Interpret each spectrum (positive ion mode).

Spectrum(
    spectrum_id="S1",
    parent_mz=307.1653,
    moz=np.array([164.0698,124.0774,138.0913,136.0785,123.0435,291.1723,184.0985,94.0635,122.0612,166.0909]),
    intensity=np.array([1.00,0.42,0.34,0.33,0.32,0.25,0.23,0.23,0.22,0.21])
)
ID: Tentative composition C16H23N2O4+. Retention 158 s.

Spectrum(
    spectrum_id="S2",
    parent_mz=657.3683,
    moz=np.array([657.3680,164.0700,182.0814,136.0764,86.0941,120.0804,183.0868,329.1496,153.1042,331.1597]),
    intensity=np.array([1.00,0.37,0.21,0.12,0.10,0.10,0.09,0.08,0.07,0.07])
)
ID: Fragments with one fitting formula: 136.0764 C8H10NO+, 120.0804 C8H10N+. Possible markers: 136.0764 (tyrosine immonium), 120.0804 (phenylalanine immonium). No confident formula. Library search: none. Retention 158 s.

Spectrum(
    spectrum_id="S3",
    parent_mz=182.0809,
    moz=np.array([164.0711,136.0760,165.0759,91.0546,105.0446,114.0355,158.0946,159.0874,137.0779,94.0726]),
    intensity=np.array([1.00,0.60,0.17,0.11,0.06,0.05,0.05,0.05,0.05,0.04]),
    ion=["C9H10NO2+ (loss of H2O)","C8H10NO+ (loss of CH2O2)","","C7H7+ (loss of C2H5NO3)","","","","","",""]
)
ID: Ion C9H12NO3+, likely [M+H]+ of C9H11NO3; structure open. A better scan would help confirm this. Retention 158 s.

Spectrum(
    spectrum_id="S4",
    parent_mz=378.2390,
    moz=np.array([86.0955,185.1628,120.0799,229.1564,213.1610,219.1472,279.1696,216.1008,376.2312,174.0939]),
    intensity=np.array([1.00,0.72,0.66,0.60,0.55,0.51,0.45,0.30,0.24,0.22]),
    ion=["C5H12N+","","C8H10N+","C14H19N3+•","","C13H19N2O+ (loss of C7H13NO3)","C15H23N2O3+ (loss of C5H9NO)","C13H14NO2+ (loss of C7H18N2O2)","",""]
)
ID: Ion C20H32N3O4+, likely [M+H]+ of C20H31N3O4; structure open. A better scan would help confirm this. Retention 159 s.
Chance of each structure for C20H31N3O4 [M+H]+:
- Val-Ile-Phe, CCC(C)C(NC(=O)C(N)C(C)C)C(=O)NC(Cc1ccccc1)C(=O)O, p=0.13
- Val-Leu-Phe, CC(C)CC(NC(=O)C(N)C(C)C)C(=O)NC(Cc1ccccc1)C(=O)O, p=0.11
- Phe-Val-Ile, CCC(C)C(NC(=O)C(NC(=O)C(N)Cc1ccccc1)C(C)C)C(=O)O, p=0.05
- Phe-Val-Leu, CC(C)CC(NC(=O)C(NC(=O)C(N)Cc1ccccc1)C(C)C)C(=O)O, p=0.03
- not listed, p=0.68

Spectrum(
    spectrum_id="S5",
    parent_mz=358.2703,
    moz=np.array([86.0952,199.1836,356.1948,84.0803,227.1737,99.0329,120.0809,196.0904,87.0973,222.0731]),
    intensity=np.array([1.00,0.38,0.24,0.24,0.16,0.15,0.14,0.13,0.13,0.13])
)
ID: Tentative composition C18H36N3O4+. A better scan would help confirm this. Retention 160 s.

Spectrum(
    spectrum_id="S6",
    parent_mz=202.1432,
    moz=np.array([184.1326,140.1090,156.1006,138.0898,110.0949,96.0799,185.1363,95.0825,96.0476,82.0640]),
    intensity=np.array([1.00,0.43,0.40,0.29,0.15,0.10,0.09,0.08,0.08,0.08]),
    ion=["C10H18NO2+ (loss of H2O)","","C8H14NO2+ (loss of C2H6O)","","","C6H10N+ (loss of C4H10O3)","","","","C5H8N+ (loss of C5H12O3)"]
)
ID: Ion C10H20NO3+, likely [M+H]+ of C10H19NO3; structure open. A better scan would help confirm this. Retention 161 s.

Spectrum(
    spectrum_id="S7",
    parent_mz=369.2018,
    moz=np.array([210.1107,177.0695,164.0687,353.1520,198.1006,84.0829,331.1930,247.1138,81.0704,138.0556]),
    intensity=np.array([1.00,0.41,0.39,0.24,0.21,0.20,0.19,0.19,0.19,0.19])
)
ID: Fragments with one fitting formula: 138.0556 C7H8NO2+, 81.0704 C6H9+. No confident formula. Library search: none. Retention 162 s.

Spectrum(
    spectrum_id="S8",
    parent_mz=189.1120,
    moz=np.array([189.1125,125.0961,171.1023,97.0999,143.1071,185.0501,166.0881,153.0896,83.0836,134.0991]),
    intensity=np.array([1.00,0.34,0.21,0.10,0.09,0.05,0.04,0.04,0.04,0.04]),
    ion=["C9H17O4+ precursor","C8H13O+ (loss of CH2O2 + H2O)","","C7H13+ (loss of C2H4O4)","C8H15O2+ (loss of CH2O2)","","","","",""]
)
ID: Tentatively Azelaic acid, O=C(O)CCCCCCCC(=O)O (C9H16O4, [M+H]+). Class: Fatty Acyls. Retention 162 s.
Chance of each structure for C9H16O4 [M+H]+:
- Azelaic acid, O=C(O)CCCCCCCC(=O)O, p=0.66
- not listed, p=0.34

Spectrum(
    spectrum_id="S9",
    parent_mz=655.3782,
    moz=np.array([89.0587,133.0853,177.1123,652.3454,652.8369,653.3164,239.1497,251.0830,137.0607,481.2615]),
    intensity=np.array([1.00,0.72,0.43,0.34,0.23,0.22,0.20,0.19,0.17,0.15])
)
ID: Fragments with one fitting formula: 89.0587 C4H9O2+. Possible markers: 89.0587 (polyethylene glycol unit). No confident formula. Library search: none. Retention 165 s.

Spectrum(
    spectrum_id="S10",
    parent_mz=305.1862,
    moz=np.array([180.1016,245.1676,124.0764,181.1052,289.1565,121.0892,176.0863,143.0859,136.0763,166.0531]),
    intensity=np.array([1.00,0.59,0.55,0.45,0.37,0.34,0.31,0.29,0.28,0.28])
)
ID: Tentative composition C17H25N2O3+. A better scan would help confirm this. Retention 165 s.

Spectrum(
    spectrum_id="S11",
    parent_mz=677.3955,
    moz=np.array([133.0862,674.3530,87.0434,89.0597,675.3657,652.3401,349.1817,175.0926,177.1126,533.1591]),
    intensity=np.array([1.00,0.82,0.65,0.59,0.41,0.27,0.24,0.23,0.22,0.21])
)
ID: Fragments with one fitting formula: 133.0862 C6H13O3+, 89.0597 C4H9O2+, 87.0434 C4H7O2+. Possible markers: 133.0862 (polyethylene glycol unit), 89.0597 (polyethylene glycol unit). No confident formula. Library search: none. Retention 166 s.

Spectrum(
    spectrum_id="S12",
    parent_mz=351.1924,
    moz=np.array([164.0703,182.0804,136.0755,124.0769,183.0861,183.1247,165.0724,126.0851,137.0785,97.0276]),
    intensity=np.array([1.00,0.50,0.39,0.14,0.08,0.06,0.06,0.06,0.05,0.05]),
    ion=["C9H10NO2+ (loss of C9H17NO3)","C9H12NO3+ (loss of C9H15NO2)","C8H10NO+","","","","","","","C5H5O2+"]
)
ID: Tentative composition C18H27N2O5+. A better scan would help confirm this. Retention 166 s.

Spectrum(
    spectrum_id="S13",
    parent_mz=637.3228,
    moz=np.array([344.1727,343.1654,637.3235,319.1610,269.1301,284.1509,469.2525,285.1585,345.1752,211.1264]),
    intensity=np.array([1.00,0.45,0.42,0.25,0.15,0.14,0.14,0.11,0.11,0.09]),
    ion=["","C19H23N2O4+","C34H45N4O8+ precursor","C12H23N4O6+","C21H17+","C17H20N2O2+•","C23H37N2O8+ (loss of C11H8N2)","C17H21N2O2+","",""]
)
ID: Tentative composition C34H45N4O8+. Another ion of the same compound would help confirm this. Retention 167 s.

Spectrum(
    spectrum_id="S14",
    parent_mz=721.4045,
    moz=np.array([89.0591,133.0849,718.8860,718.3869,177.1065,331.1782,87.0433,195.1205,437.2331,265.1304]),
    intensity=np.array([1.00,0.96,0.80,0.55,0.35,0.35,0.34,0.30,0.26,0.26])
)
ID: Fragments with one fitting formula: 89.0591 C4H9O2+, 87.0433 C4H7O2+. Possible markers: 89.0591 (polyethylene glycol unit). No confident formula. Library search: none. Retention 167 s.

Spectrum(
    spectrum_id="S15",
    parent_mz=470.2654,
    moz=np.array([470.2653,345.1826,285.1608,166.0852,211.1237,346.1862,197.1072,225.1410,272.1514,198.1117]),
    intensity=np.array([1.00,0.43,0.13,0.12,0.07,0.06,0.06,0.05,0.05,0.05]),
    ion=["C26H36N3O5+ precursor","C24H25O2+ (loss of C2H11N3O3)","C17H21N2O2+ (loss of C9H15NO3)","C9H12NO2+","C14H15N2+","","C13H13N2+","","C16H20N2O2+•","C10H16NO3+"]
)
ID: Tentative composition C26H36N3O5+. Retention 168 s.

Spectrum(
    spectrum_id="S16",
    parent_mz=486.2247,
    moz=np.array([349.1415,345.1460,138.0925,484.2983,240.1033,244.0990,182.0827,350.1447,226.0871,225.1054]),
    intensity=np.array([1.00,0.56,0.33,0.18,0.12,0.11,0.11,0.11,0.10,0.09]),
    ion=["","","","","","C17H12N2+•","C12H10N2+•","","C14H12NO2+",""]
)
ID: Tentative composition C26H28N7O3+. Retention 168 s.

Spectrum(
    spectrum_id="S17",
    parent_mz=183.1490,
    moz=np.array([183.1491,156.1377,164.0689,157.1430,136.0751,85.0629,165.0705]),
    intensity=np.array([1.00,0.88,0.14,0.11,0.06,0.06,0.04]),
    ion=["C10H19N2O+ precursor","C9H18NO+ (loss of HCN)","","","","",""]
)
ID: Ion C10H19N2O+, likely [M+H]+ of C10H18N2O; structure open. A better scan would help confirm this. Retention 170 s.

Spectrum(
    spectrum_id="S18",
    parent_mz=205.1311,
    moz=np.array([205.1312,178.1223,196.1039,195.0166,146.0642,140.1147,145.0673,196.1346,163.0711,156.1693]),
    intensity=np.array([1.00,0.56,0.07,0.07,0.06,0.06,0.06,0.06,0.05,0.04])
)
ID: Composition C10H18N2NaO+; not identified further. A better scan would help confirm this. Retention 170 s.

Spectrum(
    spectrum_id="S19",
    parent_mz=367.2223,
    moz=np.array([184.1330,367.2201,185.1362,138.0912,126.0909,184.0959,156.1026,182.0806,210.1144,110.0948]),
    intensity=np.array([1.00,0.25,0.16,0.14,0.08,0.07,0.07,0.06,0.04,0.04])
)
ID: Formula candidates: C19H31N2O5+ (score 0.88, explains 58%). Top candidate: [M+H]+ of C19H30N2O5. If C19H31N2O5+: fragments: 184.1330 C10H18NO2+, 184.0959 C9H14NO3+, 182.0806 C9H12NO3+, 156.1026 C8H14NO2+, 138.0912 C8H12NO+, 126.0909 C7H12NO+. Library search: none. Retention 171 s.

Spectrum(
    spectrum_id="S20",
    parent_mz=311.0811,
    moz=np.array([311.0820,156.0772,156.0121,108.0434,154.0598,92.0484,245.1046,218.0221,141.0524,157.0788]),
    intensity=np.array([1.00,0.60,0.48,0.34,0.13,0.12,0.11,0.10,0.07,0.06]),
    ion=["C12H15N4O4S+ precursor","C6H10N3O2+ (loss of C6H5NO2S)","","C6H6NO+","C6H8N3O2+ (loss of C6H7NO2S)","C6H6N+","","C6H8N3O4S+ (loss of C6H7N)","C5H7N3O2+•",""]
)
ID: [M+H]+ of C12H14N4O4S, probably Sulfadimethoxine, COc1cc(NS(=O)(=O)c2ccc(N)cc2)nc(OC)n1. Class: Benzene and substituted derivatives. Retention 171 s.
Chance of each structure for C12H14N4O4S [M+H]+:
- Sulfadimethoxine, COc1cc(NS(=O)(=O)c2ccc(N)cc2)nc(OC)n1, p=0.77
- sulphamoprine, COc1cc(OC)nc(NS(=O)(=O)c2ccc(N)cc2)n1, p=0.09
- Sulfadoxine, COc1ncnc(NS(=O)(=O)c2ccc(N)cc2)c1OC, p=0.05
- not listed, p=0.09

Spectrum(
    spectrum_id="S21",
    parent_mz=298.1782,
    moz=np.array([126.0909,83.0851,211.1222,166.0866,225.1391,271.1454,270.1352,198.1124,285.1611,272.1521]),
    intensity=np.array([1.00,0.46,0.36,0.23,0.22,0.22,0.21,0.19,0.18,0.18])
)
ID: Tentative composition C19H24NO2+. A better scan would help confirm this. Some main peaks are unassigned, so the spectrum may be mixed. Retention 172 s.

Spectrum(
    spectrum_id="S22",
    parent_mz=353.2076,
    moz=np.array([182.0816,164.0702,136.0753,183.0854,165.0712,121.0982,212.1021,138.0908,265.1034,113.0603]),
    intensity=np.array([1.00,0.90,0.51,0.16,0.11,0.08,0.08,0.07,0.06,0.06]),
    ion=["C9H12NO3+ (loss of C9H17NO2)","C9H10NO2+ (loss of C9H19NO3)","C8H10NO+","","","","","C8H12NO+","","C6H9O2+"]
)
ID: Ion C18H29N2O5+, likely [M+H]+ of C18H28N2O5; structure open. A better scan would help confirm this. Retention 172 s.

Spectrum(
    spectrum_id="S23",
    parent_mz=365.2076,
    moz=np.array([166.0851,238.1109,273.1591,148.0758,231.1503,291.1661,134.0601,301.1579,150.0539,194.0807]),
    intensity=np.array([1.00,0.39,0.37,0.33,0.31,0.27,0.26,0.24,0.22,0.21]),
    ion=["C9H12NO2+ (loss of C10H17NO3)","","C16H21N2O2+ (loss of C3H8O3)","C9H10NO+","","","C8H8NO+","","C8H8NO2+","C10H12NO3+ (loss of C9H17NO2)"]
)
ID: Tentative composition C19H29N2O5+. A better scan would help confirm this. Retention 174 s.

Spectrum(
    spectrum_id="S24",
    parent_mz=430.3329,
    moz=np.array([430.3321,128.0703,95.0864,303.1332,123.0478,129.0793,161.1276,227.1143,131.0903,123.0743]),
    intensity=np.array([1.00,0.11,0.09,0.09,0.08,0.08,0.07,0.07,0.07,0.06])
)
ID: Tentative composition C27H44NO3+. A better scan would help confirm this. Retention 175 s.

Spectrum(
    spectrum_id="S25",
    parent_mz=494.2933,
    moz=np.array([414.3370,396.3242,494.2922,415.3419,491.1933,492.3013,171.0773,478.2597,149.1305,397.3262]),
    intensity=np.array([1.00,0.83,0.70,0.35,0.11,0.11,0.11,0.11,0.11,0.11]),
    ion=["C27H44NO2+ (loss of SO3)","C27H42NO+ (loss of H2O4S)","C27H44NO5S+ precursor","","","","","C26H40NO5S+ (loss of CH4)","",""]
)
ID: Tentative composition C27H44NO5S+. Retention 176 s.

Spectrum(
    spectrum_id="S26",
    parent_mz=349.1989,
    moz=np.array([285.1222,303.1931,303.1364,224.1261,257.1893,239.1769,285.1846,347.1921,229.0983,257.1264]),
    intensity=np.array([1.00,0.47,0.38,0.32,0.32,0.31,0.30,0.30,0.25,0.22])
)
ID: Composition C20H29O5+; not identified further. A better scan would help confirm this. Some main peaks are unassigned, so the spectrum may be mixed. Retention 177 s.

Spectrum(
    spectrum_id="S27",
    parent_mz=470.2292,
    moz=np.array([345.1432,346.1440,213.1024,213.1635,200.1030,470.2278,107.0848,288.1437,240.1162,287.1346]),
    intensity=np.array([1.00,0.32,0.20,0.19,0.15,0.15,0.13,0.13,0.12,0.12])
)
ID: Fragments with one fitting formula: 107.0848 C8H11+. No confident formula. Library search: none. Retention 177 s.

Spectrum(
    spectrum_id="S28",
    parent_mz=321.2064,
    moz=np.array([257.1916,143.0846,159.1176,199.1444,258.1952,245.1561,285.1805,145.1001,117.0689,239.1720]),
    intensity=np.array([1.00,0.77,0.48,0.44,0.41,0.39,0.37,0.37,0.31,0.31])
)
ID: Composition C19H29O4+; not identified further. A better scan would help confirm this. Retention 178 s.

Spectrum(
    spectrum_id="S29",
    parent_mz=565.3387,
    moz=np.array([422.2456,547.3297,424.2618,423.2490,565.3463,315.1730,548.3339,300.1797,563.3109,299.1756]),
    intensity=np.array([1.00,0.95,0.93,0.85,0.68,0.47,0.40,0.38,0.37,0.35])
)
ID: Neutral losses: H2O to 547.3297. Formula candidates: C32H45N4O5+ (score 0.10, explains 83%). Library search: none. Retention 178 s.

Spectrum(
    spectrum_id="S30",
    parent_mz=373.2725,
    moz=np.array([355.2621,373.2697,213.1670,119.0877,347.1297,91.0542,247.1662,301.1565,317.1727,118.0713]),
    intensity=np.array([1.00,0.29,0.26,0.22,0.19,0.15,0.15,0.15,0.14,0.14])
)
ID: Tentative composition C24H37O3+. Some main peaks are unassigned, so the spectrum may be mixed. Retention 180 s.

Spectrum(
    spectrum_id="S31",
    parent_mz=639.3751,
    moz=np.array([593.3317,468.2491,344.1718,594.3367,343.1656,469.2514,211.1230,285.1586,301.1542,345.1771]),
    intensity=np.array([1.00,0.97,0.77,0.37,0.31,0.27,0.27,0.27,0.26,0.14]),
    ion=["C33H45N4O6+ (loss of C2H6O)","C26H34N3O5+ (loss of C9H17NO2)","C19H24N2O4+•","","C19H23N2O4+","","C14H15N2+","C17H21N2O2+","C17H21N2O3+",""]
)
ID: Ion C35H51N4O7+, likely [M+H]+ of C35H50N4O7; structure open. Class: Tetrapyrroles and derivatives. Retention 181 s.

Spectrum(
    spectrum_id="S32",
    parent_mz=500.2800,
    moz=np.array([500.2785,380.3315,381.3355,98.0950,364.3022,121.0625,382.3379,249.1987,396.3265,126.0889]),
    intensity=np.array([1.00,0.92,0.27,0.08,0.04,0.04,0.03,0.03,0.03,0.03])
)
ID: Tentative composition C27H43NNaO4S+. Retention 181 s.

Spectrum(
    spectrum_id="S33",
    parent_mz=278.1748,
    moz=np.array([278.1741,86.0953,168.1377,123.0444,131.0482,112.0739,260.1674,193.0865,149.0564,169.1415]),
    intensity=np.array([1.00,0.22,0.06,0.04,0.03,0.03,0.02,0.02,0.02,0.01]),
    ion=["C16H24NO3+ precursor","C5H12N+ (loss of C11H12O3)","C10H18NO+ (loss of C6H6O2)","C7H7O2+ (loss of C9H17NO)","C9H7O+ (loss of C7H17NO2)","","","C11H13O3+ (loss of C5H11N)","",""]
)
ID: Ion C16H24NO3+, likely [M+H]+ of C16H23NO3; structure open. A better scan would help confirm this. Retention 182 s.

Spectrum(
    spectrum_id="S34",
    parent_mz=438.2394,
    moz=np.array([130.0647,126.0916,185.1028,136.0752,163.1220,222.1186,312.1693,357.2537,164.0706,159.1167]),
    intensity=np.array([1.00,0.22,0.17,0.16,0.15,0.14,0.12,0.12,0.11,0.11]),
    ion=["C9H8N+","C7H12NO+","","C8H10NO+","C10H15N2+","","C18H22N3O2+ (loss of C7H10O2)","","C9H10NO2+","C12H15+"]
)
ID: Tentative composition C25H32N3O4+. A better scan would help confirm this. Retention 184 s.

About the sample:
Species: Homo sapiens
Mass spectrometer: maXis
Study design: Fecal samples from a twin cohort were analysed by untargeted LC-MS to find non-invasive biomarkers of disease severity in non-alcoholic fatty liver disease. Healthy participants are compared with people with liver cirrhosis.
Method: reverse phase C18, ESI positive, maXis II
Extract: methanol-water (1:1)
Clinical group: liver cirrhosis
Material: feces
Data set: twin study
